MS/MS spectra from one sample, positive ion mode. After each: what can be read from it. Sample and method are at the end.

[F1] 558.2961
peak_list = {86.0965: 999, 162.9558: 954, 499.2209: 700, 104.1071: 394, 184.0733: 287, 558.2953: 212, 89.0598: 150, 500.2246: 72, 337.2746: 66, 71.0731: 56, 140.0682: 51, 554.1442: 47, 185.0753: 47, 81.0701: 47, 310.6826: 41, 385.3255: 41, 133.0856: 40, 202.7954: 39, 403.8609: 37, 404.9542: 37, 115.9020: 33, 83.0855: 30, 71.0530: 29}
Probably LPC 18:2, C26H50NO7P, as [M+K]+. Estimated probability 0.80. tR 6.0 min.
Annotated peaks: 81.0701: C6H9+; 86.0965: C5H12N+; 104.1071: C5H14NO+; 162.9558: C2H5KO4P+; 337.2746: C21H37O3+; 499.2209: C23H41KO7P+; 558.2953: precursor

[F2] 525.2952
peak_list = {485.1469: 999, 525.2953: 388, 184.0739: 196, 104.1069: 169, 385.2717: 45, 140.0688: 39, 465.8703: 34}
Ion formula probably C26H47NaO7P+. This ion alone may not settle the call. Some main peaks are unassigned, so the spectrum may be mixed. tR 5.9 min.

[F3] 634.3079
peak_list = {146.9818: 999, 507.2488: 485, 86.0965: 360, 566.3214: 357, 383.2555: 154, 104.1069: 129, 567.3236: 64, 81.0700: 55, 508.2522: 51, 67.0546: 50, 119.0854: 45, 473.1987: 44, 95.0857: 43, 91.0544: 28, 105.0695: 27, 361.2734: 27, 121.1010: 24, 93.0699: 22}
Small ions: 104.1069 C5H14NO+, 86.0965 C5H12N+, 81.0700 C6H9+, 67.0546 C5H7+. Commonly read as 86.0965 (leucine or isoleucine immonium), though other structures fit. Formula: undetermined. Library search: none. tR 6.0 min.

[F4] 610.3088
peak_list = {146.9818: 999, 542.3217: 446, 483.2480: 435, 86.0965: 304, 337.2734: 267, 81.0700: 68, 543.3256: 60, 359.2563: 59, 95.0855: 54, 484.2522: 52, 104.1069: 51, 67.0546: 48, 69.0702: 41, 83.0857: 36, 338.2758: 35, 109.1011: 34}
Small ions: 104.1069 C5H14NO+, 95.0855 C7H11+, 86.0965 C5H12N+, 81.0700 C6H9+. Formula: undetermined. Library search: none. tR 6.0 min.

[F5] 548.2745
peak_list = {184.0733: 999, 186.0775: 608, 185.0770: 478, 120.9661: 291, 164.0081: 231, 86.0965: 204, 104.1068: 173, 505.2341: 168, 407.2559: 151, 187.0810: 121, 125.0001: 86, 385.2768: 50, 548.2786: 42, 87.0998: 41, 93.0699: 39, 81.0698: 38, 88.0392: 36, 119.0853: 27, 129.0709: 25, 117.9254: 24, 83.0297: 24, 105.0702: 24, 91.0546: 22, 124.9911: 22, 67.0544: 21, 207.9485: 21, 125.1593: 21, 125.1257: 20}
Ion formula probably C27H44NNaO7P+. Likely class: Glycerophospholipids. Estimated probability 0.64. tR 6.0 min.
Annotated peaks: 86.0965: C5H12N+; 104.1068: C5H14NO+; 164.0081: C2H8NNaO4P+; 407.2559: C25H36NaO3+; 505.2341: C25H39NaO7P+; 548.2786: precursor

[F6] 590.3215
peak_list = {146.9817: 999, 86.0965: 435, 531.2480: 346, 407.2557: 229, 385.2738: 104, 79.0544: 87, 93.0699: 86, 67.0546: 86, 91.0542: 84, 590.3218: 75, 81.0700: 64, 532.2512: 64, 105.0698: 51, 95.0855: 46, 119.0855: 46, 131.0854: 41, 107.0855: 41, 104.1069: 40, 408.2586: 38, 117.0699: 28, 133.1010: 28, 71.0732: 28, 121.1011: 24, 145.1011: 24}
A weak lead: LPC 22:6, C30H50NO7P, [M+Na]+. Estimated probability 0.60. tR 6.0 min.
Annotated peaks: 67.0546: C5H7+; 79.0544: C6H7+; 81.0700: C6H9+; 86.0965: C5H12N+; 91.0542: C7H7+; 93.0699: C7H9+; 95.0855: C7H11+; 104.1069: C5H14NO+; 105.0698: C8H9+; 107.0855: C8H11+; 119.0855: C9H11+; 131.0854: C10H11+; 146.9817: C2H5NaO4P+; 385.2738: C25H37O3+; 531.2480: C27H41NaO7P+; 590.3218: precursor

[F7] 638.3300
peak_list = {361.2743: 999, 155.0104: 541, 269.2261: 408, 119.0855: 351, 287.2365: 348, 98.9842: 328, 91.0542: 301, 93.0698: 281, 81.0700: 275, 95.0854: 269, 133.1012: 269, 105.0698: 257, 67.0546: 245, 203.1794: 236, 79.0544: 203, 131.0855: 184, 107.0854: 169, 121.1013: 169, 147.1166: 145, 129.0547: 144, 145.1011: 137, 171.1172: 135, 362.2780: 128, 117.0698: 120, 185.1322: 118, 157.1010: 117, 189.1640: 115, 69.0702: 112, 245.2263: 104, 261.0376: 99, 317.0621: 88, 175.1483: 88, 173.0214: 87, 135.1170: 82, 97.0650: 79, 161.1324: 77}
A weak lead: LPI 20:4, C29H49O12P, [M+NH4]+. Estimated probability 0.57. tR 5.9 min.
Annotated peaks: 67.0546: C5H7+; 69.0702: C5H9+; 79.0544: C6H7+; 81.0700: C6H9+; 91.0542: C7H7+; 93.0698: C7H9+; 95.0854: C7H11+; 97.0650: C6H9O+; 98.9842: H4O4P+; 105.0698: C8H9+; 107.0854: C8H11+; 117.0698: C9H9+; 119.0855: C9H11+; 121.1013: C9H13+; 129.0547: C6H9O3+; 131.0855: C10H11+; 133.1012: C10H13+; 135.1170: C10H15+; 145.1011: C11H13+; 147.1166: C11H15+; 155.0104: C3H8O5P+; 157.1010: C12H13+; 161.1324: C12H17+; 171.1172: C13H15+; 173.0214: C3H10O6P+; 175.1483: C13H19+; 185.1322: C14H17+; 189.1640: C14H21+; 203.1794: C15H23+; 245.2263: C18H29+; 261.0376: C6H14O9P+; 269.2261: C20H29+; 287.2365: C20H31O+; 361.2743: C23H37O3+

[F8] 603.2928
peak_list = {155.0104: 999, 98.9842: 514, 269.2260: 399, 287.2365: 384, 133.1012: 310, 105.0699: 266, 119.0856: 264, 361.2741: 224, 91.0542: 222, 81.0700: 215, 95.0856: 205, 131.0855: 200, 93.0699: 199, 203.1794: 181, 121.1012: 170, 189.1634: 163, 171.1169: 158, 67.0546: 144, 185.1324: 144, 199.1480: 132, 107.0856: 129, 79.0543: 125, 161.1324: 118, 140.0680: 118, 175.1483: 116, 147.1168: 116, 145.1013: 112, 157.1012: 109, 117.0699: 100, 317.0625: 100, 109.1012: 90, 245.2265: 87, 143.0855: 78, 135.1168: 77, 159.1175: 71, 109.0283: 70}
Ion formula probably C29H48O11P+. Estimated probability 0.69. tR 5.9 min.
Annotated peaks: 67.0546: C5H7+; 79.0543: C6H7+; 81.0700: C6H9+; 91.0542: C7H7+; 93.0699: C7H9+; 95.0856: C7H11+; 98.9842: H4O4P+; 105.0699: C8H9+; 107.0856: C8H11+; 109.0283: C6H5O2+; 109.1012: C8H13+; 117.0699: C9H9+; 119.0856: C9H11+; 121.1012: C9H13+; 131.0855: C10H11+; 133.1012: C10H13+; 135.1168: C10H15+; 143.0855: C11H11+; 145.1013: C11H13+; 147.1168: C11H15+; 155.0104: C3H8O5P+; 157.1012: C12H13+; 159.1175: C12H15+; 161.1324: C12H17+; 171.1169: C13H15+; 175.1483: C13H19+; 185.1324: C14H17+; 189.1634: C14H21+; 199.1480: C15H19+; 203.1794: C15H23+; 245.2265: C18H29+; 269.2260: C20H29+; 287.2365: C20H31O+; 317.0625: C9H18O10P+; 361.2741: C23H37O3+

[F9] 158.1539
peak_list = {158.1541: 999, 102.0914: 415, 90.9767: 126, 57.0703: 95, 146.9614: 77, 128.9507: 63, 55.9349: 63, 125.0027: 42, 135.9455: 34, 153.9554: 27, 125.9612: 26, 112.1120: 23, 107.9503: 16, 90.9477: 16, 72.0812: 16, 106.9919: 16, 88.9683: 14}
Likely formula C9H19NO ([M+H]+, ion C9H20NO+). Estimated probability 0.89. tR 5.9 min.
Ranked candidates for C9H19NO [M+H]+: 3-methyl-N-(2-methylpropyl)butanamide, CC(C)CNC(=O)CC(C)C 0.06; N-(2-methylpropyl)pentanamide, CCCCC(=O)NCC(C)C 0.06; N,N-dibutylformamide, CCCCN(C=O)CCCC 0.05; other 0.83
Annotated peaks: 57.0703: C4H9+; 102.0914: C5H12NO+; 112.1120: C7H14N+; 158.1541: precursor

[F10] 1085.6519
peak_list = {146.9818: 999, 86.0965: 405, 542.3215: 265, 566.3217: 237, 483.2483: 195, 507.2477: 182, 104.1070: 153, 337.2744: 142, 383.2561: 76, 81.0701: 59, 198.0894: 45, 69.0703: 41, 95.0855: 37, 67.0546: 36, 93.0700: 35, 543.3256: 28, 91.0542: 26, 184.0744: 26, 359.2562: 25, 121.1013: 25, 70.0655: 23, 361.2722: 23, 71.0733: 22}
Small ions: 104.1070 C5H14NO+, 86.0965 C5H12N+, 81.0701 C6H9+. Commonly read as 104.1070 (choline), though other structures fit. Formula: undetermined. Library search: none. tR 6.0 min.

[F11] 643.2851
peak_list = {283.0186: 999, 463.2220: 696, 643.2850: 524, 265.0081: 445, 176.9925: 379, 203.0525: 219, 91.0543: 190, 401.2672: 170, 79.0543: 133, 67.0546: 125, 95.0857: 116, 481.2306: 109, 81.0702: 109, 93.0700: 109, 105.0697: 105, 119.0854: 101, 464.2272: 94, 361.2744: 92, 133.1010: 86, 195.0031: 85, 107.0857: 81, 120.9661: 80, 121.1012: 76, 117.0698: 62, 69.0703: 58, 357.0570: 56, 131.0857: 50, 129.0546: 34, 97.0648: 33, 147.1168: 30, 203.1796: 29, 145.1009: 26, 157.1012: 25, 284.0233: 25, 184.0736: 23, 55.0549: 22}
A weak lead: LPI 20:4, C29H49O12P, [M+Na]+. Estimated probability 0.50. tR 5.9 min.
Annotated peaks: 67.0546: C5H7+; 69.0703: C5H9+; 79.0543: C6H7+; 81.0702: C6H9+; 91.0543: C7H7+; 93.0700: C7H9+; 95.0857: C7H11+; 105.0697: C8H9+; 107.0857: C8H11+; 117.0698: C9H9+; 119.0854: C9H11+; 121.1012: C9H13+; 131.0857: C10H11+; 133.1010: C10H13+; 176.9925: C3H7NaO5P+; 195.0031: C3H9NaO6P+; 203.0525: C6H12NaO6+; 265.0081: C6H11NaO8P+; 283.0186: C6H13NaO9P+; 361.2744: C23H37O3+; 463.2220: C23H37NaO6P+; 643.2850: precursor

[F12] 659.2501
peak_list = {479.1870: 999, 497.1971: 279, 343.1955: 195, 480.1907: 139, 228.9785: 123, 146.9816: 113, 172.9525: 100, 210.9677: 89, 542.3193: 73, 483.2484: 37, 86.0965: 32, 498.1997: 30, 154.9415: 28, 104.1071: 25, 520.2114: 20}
Precursor loses C6H10O5 to 497.1971, C6H12O6 to 479.1870. Formula: undetermined. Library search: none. tR 5.9 min.

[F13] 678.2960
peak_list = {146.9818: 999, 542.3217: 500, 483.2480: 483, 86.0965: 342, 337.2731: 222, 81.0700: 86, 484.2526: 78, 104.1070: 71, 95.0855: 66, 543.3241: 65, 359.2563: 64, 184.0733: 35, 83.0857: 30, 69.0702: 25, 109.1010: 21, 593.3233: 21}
Small ions: 104.1070 C5H14NO+, 95.0855 C7H11+, 86.0965 C5H12N+, 81.0700 C6H9+. Formula: undetermined. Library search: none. tR 6.0 min.

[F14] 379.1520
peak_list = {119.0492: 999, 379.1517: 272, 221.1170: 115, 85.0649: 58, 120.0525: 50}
Likely formula C21H24O5 ([M+Na]+, ion C21H24NaO5+). Likely class: Benzene and substituted derivatives. Estimated probability 0.84. tR 6.0 min.
Annotated peaks: 85.0649: C5H9O+; 119.0492: C8H7O+; 221.1170: C13H17O3+; 379.1517: precursor

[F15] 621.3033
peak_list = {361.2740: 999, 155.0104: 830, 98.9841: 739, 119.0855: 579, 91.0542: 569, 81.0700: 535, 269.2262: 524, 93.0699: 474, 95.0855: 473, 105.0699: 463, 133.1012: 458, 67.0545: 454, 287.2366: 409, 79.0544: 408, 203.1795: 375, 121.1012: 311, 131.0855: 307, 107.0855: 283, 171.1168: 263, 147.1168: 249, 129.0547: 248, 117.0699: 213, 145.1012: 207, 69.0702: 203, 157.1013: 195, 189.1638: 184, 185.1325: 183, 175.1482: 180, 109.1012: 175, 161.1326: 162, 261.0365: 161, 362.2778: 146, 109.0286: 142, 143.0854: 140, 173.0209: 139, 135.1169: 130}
A weak lead: LPI 20:4, C29H49O12P, [M+H]+. Estimated probability 0.64. tR 5.9 min.
Annotated peaks: 67.0545: C5H7+; 69.0702: C5H9+; 79.0544: C6H7+; 81.0700: C6H9+; 91.0542: C7H7+; 93.0699: C7H9+; 95.0855: C7H11+; 98.9841: H4O4P+; 105.0699: C8H9+; 107.0855: C8H11+; 109.0286: C6H5O2+; 109.1012: C8H13+; 117.0699: C9H9+; 119.0855: C9H11+; 121.1012: C9H13+; 129.0547: C6H9O3+; 131.0855: C10H11+; 133.1012: C10H13+; 135.1169: C10H15+; 143.0854: C11H11+; 145.1012: C11H13+; 147.1168: C11H15+; 155.0104: C3H8O5P+; 157.1013: C12H13+; 161.1326: C12H17+; 171.1168: C13H15+; 173.0209: C3H10O6P+; 175.1482: C13H19+; 185.1325: C14H17+; 189.1638: C14H21+; 203.1795: C15H23+; 261.0365: C6H14O9P+; 269.2262: C20H29+; 287.2366: C20H31O+; 361.2740: C23H37O3+
